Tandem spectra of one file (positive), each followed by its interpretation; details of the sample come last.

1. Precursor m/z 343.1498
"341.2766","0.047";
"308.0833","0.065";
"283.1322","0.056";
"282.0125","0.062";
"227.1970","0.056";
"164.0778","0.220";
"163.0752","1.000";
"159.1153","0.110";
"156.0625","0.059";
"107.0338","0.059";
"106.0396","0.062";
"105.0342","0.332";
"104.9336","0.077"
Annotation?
Peaks explained: 283.1322 C18H19O3+, 163.0752 C10H11O2+, 159.1153 C12H15+, 107.0338 C3H7O4+, 105.0342 C7H5O+. Likely Di(propylene glycol) dibenzoate, CC(COCC(C)OC(=O)c1ccccc1)OC(=O)c1ccccc1 or a close isomer (C20H22O5, [M+H]+). Class: Benzene and substituted derivatives. RT = 1.8 min.
Chance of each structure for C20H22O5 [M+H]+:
  0.30 Di(propylene glycol) dibenzoate, CC(COCC(C)OC(=O)c1ccccc1)OC(=O)c1ccccc1
  0.11 2-(2-benzoyloxypropoxy)propyl benzoate, CC(COC(=O)c1ccccc1)OCC(C)OC(=O)c1ccccc1
  0.10 3-(3-benzoyloxypropoxy)propyl benzoate, O=C(OCCCOCCCOC(=O)c1ccccc1)c1ccccc1
  0.09 2-(1-benzoyloxypropan-2-yloxy)propyl benzoate, CC(COC(=O)c1ccccc1)OC(C)COC(=O)c1ccccc1
  0.40 not listed

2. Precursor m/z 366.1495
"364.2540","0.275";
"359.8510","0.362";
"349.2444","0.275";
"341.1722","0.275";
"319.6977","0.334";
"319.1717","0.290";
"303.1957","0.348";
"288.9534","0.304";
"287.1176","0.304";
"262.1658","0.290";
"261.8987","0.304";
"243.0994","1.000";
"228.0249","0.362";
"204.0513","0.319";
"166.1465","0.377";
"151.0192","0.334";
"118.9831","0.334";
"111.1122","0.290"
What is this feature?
Tentative composition C16H25NNaO7+. This ion alone may not settle the call. RT = 2.0 min

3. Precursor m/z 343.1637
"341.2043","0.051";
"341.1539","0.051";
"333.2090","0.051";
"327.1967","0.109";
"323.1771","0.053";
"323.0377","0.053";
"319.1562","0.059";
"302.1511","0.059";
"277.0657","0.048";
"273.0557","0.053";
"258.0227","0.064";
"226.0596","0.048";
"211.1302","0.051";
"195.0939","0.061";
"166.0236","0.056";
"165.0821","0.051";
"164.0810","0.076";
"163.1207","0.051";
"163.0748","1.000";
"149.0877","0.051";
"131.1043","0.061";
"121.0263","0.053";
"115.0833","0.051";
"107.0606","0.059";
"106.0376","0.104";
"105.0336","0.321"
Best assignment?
Tentative composition C19H23N2O4+. This scan alone may not settle the call. RT = 2.0 min

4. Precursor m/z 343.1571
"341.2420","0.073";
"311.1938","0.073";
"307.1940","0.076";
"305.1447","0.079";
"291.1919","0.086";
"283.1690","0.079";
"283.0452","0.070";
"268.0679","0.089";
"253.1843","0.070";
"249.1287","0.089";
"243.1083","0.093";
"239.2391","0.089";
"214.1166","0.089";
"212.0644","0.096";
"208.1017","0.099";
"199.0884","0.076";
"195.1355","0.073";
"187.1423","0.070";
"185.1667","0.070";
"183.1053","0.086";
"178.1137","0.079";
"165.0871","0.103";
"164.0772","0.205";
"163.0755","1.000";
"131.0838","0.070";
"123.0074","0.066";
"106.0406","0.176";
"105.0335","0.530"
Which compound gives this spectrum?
Peaks explained: 249.1287 C18H17O+, 163.0755 C10H11O2+, 105.0335 C7H5O+. Likely Di(propylene glycol) dibenzoate, CC(COCC(C)OC(=O)c1ccccc1)OC(=O)c1ccccc1 or a close isomer (C20H22O5, [M+H]+). RT = 2.2 min.
Chance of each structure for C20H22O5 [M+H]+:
  0.46 Di(propylene glycol) dibenzoate, CC(COCC(C)OC(=O)c1ccccc1)OC(=O)c1ccccc1
  0.08 3-(3-benzoyloxypropoxy)propyl benzoate, O=C(OCCCOCCCOC(=O)c1ccccc1)c1ccccc1
  0.07 2-(2-benzoyloxypropoxy)propyl benzoate, CC(COC(=O)c1ccccc1)OCC(C)OC(=O)c1ccccc1
  0.39 not listed

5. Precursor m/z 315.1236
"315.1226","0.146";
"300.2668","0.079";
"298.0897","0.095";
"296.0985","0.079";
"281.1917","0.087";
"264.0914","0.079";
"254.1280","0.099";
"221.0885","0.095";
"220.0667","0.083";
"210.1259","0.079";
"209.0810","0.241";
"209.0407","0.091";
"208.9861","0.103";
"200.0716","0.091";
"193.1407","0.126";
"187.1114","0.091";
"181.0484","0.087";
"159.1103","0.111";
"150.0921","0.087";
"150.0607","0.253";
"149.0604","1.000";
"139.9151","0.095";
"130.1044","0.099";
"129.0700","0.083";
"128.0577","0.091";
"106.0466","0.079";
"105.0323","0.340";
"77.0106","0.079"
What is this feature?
Likely Diethylene glycol dibenzoate, O=C(OCCOCCOC(=O)c1ccccc1)c1ccccc1 (C18H18O5, [M+H]+). RT = 2.2 min.
Chance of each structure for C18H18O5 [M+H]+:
  0.75 Diethylene glycol dibenzoate, O=C(OCCOCCOC(=O)c1ccccc1)c1ccccc1
  0.25 not listed

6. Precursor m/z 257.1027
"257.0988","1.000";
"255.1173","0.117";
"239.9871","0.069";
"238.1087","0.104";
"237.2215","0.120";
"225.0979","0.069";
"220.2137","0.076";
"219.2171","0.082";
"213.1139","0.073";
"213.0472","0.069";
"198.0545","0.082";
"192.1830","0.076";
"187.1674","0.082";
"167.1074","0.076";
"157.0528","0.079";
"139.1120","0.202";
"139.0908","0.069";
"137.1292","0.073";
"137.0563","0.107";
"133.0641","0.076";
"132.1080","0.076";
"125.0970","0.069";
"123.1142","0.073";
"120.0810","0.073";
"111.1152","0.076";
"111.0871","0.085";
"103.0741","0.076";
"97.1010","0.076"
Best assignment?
Losses from the precursor: CO2 to 213.1139. Tentative composition C11H14N4NaO2+. This scan alone may not settle the call. RT = 2.3 min

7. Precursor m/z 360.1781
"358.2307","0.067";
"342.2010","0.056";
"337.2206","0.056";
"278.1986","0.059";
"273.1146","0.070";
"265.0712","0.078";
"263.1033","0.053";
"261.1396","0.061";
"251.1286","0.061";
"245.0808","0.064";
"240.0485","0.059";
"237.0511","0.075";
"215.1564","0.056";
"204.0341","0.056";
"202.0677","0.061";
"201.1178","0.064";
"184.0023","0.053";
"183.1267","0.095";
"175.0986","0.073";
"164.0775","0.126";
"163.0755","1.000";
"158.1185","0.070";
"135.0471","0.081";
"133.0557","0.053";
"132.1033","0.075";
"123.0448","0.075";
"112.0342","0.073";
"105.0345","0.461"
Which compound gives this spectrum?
Tentative composition C20H26NO5+. This scan alone may not settle the call. RT = 2.4 min

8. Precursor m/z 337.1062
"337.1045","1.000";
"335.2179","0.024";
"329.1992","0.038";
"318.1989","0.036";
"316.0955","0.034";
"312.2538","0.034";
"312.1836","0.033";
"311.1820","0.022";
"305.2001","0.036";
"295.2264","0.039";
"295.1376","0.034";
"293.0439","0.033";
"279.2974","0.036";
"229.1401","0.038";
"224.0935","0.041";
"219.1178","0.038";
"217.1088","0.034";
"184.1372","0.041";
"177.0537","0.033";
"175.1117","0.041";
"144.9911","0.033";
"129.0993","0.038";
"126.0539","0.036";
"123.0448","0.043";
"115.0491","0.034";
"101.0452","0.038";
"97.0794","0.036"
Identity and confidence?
Tentative composition C18H18NaO5+. This ion alone may not settle the call. RT = 2.4 min

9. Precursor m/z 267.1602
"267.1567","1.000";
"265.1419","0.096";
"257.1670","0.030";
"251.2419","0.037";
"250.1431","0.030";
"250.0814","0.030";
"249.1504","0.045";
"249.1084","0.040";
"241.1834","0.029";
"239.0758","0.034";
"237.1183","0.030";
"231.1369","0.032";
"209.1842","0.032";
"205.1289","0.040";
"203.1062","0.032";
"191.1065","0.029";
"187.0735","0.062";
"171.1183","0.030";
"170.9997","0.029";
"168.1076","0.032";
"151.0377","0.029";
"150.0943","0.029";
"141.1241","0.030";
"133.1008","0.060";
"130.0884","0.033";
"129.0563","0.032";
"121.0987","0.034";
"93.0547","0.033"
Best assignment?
Losses from the precursor: H2O to 249.1504, 2 H2O to 231.1369. Main product ions: 187.0735 C12H11O2+, 133.1008 C10H13+. Tentative composition C15H23O4+. RT = 2.8 min

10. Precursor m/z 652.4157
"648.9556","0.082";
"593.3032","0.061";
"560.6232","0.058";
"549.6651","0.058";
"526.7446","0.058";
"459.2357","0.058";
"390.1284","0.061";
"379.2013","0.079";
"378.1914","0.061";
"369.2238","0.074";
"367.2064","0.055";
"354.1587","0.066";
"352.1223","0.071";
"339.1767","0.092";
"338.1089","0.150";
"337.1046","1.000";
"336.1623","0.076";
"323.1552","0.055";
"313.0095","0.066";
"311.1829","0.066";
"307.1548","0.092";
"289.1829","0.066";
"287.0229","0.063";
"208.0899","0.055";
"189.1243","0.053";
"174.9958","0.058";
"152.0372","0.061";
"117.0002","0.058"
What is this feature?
Tentative composition C28H62NO15+. This scan alone may not settle the call. RT = 2.8 min

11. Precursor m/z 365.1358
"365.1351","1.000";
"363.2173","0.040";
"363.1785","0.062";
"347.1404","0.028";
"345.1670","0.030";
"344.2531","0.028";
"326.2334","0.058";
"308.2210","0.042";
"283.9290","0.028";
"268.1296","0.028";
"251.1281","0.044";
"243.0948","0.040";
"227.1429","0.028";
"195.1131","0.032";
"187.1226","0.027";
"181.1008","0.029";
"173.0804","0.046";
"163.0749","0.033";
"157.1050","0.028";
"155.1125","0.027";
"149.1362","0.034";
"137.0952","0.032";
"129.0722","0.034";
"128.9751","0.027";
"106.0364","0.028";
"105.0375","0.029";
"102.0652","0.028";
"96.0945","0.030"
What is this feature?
The ion is C20H22NaO5+. This ion alone may not settle the call. RT = 3.2 min

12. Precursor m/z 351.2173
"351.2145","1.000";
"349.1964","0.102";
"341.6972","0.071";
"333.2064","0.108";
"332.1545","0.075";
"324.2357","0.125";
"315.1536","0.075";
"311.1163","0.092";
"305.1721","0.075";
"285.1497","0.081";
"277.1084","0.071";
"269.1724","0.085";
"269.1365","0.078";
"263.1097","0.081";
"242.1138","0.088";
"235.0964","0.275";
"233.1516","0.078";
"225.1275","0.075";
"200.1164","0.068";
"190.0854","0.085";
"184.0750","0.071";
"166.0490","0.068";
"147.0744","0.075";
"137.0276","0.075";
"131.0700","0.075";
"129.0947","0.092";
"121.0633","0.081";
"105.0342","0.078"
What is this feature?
Losses from the precursor: H2O to 333.2064, C2H6O to 305.1721. Tentative composition C20H31O5+. RT = 3.3 min

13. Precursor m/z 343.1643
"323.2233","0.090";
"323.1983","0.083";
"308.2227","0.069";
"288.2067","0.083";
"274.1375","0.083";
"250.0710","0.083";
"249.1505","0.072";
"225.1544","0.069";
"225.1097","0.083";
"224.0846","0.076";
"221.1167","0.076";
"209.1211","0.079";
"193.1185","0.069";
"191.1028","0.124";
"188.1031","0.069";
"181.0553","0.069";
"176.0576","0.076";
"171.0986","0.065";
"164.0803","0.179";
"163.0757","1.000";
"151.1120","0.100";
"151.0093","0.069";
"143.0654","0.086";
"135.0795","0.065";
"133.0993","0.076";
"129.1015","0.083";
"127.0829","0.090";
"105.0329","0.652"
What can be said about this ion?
Peaks explained: 191.1028 C7H15N2O4+, 163.0757 C10H11O2+, 105.0329 C7H5O+. Tentative composition C19H23N2O4+. RT = 4.3 min

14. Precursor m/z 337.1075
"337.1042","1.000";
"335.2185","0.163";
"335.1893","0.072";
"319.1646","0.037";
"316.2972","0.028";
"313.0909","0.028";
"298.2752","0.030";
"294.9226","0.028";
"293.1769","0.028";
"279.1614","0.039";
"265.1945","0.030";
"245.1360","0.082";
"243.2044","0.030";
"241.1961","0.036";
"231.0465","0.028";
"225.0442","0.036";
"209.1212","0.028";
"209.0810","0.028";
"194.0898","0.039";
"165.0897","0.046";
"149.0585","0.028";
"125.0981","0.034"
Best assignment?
Tentative composition C18H18NaO5+. This ion alone may not settle the call. RT = 4.7 min

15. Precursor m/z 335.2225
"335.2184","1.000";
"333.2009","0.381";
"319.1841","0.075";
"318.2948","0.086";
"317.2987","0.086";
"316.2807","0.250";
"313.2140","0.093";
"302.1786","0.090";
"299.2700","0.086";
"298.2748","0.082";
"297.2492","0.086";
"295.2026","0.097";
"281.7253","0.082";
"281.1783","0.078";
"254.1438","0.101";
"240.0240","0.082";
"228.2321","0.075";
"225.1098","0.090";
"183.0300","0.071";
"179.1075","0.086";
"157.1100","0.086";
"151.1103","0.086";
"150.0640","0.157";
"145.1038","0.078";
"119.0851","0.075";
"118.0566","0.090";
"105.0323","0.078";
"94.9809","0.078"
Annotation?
Tentative composition C20H31O4+. This scan alone may not settle the call. RT = 4.8 min

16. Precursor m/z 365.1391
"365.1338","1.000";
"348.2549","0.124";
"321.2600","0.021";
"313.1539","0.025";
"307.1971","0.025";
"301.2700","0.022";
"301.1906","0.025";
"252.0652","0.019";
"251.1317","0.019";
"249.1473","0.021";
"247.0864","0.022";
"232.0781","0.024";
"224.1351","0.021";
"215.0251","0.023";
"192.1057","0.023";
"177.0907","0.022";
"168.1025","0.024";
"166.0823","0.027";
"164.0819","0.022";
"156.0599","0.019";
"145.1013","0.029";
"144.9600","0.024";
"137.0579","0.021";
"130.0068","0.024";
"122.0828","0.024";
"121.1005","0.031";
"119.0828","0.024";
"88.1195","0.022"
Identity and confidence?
Tentative composition C20H22NaO5+. This ion alone may not settle the call. RT = 4.9 min

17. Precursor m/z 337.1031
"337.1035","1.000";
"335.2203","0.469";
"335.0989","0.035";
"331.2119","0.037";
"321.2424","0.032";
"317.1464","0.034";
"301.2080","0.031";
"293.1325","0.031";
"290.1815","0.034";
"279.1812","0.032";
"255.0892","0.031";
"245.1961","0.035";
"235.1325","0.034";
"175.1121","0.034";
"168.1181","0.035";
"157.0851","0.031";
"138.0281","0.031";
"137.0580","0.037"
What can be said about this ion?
The ion is C18H18NaO5+. This ion alone may not settle the call. RT = 5.3 min

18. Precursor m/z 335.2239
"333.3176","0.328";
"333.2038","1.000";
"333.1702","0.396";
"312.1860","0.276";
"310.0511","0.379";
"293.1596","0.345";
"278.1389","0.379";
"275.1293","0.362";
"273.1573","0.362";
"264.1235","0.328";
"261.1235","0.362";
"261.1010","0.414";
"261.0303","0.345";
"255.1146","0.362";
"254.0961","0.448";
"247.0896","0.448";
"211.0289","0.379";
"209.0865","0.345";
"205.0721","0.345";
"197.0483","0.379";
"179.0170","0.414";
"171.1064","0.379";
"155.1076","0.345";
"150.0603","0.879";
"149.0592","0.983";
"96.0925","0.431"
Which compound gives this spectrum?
Tentative composition C20H31O4+. This scan alone may not settle the call. RT = 5.3 min

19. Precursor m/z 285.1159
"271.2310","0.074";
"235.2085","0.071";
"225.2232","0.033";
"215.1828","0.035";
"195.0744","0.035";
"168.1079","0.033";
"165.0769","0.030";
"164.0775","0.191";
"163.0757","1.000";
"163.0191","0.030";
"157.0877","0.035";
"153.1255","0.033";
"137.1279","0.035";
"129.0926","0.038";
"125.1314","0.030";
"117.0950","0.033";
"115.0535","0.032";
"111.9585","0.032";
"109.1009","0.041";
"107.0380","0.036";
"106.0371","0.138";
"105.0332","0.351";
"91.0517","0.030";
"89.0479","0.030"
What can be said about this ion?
Tentative composition C17H17O4+. RT = 5.8 min.
Chance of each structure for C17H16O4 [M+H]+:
  0.49 CC(COC(=O)c1ccccc1)OC(=O)c1ccccc1
  0.06 3-benzoyloxypropyl benzoate, O=C(OCCCOC(=O)c1ccccc1)c1ccccc1
  0.45 not listed

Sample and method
Organism: Homo sapiens
MS platform: maXis
Material: skin swab
Data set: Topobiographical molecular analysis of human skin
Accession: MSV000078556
